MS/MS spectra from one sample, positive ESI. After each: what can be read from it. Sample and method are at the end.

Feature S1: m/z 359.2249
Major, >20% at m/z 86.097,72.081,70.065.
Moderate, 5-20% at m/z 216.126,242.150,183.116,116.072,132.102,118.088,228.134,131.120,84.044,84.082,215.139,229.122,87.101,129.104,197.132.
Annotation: By mass alone: 132.102 C6H14NO2+, 86.097 C5H12N+, 84.082 C5H10N+, 84.044 C4H6NO+, 72.081 C4H10N+, 70.065 C4H8N+. Formula: undetermined. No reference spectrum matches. RT = 110 s

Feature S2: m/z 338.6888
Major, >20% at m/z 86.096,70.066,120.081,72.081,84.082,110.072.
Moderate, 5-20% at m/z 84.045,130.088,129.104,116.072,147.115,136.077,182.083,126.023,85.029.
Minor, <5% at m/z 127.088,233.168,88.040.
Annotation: By mass alone: 120.081 C8H10N+, 86.096 C5H12N+, 85.029 C4H5O2+, 84.082 C5H10N+, 84.045 C4H6NO+, 72.081 C4H10N+, 70.066 C4H8N+. Formula: undetermined. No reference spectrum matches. RT = 111 s

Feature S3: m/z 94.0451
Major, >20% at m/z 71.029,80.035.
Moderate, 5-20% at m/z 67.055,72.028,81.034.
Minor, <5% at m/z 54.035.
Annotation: Formula: undetermined. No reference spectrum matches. RT = 183 s

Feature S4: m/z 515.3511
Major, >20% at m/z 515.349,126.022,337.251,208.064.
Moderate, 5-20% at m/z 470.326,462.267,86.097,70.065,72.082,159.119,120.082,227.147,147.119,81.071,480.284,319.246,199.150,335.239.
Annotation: By mass alone: 86.097 C5H12N+, 81.071 C6H9+, 72.082 C4H10N+, 70.065 C4H8N+. Formula: undetermined. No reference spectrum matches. RT = 184 s

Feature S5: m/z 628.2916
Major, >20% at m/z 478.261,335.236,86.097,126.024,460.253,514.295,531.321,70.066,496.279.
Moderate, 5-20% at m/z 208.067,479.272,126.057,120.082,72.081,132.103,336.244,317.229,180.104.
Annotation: By mass alone: 120.082 C8H10N+, 86.097 C5H12N+, 72.081 C4H10N+, 70.066 C4H8N+. Formula: undetermined. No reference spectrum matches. RT = 195 s

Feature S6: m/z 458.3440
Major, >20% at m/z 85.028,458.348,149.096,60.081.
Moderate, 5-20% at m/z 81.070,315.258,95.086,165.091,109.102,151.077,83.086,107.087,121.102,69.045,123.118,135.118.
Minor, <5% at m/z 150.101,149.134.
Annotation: Tentatively the lipid CAR 18:1;O2 (C25H47NO6, [M+H]+). Confidence 0.78. RT = 287 s.
Fragment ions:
- m/z 60.081 C3H10N+
- m/z 81.070 C6H9+
- m/z 83.086 C6H11+
- m/z 85.028 C4H5O2+
- m/z 95.086 C7H11+
- m/z 107.087 C8H11+
- m/z 149.096 C10H13O+
- m/z 165.091 C10H13O2+
- m/z 458.348 precursor

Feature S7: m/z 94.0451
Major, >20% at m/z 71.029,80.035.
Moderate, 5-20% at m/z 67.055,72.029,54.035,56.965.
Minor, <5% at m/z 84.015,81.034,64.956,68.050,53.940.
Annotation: Formula: undetermined. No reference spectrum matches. RT = 540 s

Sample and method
Organism or sample type: Mus musculus
Mass spectrometer: Q-Exactive
Preparation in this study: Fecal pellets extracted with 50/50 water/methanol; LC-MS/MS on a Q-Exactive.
Genotype: LDLR knockout
Material: feces
Dose: 8 weeks
Treatment: intermittent hypoxia (IHH)
Latitude and longitude as deposited: 32.84 N, 117.26 W
Setting: In chamber
Cage: 1
Medium: high-fat diet
Time: collection 16
Extract: 50/50 water/methanol
Dataset: Mouse Fecal Metabolites
